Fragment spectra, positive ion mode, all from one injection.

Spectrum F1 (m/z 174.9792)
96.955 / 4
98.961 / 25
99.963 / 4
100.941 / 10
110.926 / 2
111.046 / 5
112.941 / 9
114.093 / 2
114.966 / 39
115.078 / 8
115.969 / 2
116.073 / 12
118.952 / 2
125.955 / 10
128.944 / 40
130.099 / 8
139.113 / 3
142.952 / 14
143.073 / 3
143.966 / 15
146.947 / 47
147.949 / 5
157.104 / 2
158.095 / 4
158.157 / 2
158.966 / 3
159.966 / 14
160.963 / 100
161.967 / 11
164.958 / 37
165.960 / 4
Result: Likely inorganic or metal-containing ion. RT 15.2 min.

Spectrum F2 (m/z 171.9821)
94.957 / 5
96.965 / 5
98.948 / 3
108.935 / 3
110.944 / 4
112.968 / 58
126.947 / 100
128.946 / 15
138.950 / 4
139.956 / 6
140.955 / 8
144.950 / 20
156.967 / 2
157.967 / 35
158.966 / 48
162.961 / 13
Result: Likely inorganic or metal-containing ion. RT 15.0 min.

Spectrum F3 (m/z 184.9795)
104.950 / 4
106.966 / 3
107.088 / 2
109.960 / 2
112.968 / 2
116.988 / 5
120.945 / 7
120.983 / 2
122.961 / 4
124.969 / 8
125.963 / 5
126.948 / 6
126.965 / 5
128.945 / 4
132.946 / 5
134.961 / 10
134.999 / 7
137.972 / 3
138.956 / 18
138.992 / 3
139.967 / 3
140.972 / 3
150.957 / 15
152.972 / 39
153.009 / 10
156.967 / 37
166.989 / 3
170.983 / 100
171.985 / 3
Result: Likely inorganic or metal-containing ion. RT 15.1 min.

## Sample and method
Acquired on: Bruker qTOF
Preparation in this study: 1 micromolar amino acid standard mix analysed on a Bruker HD qTOF.
Sample metadata: material: amino acid standard mix, 1 micromolar; run type: standard
Dataset: amino acid standard
Tags: Amino acid standard
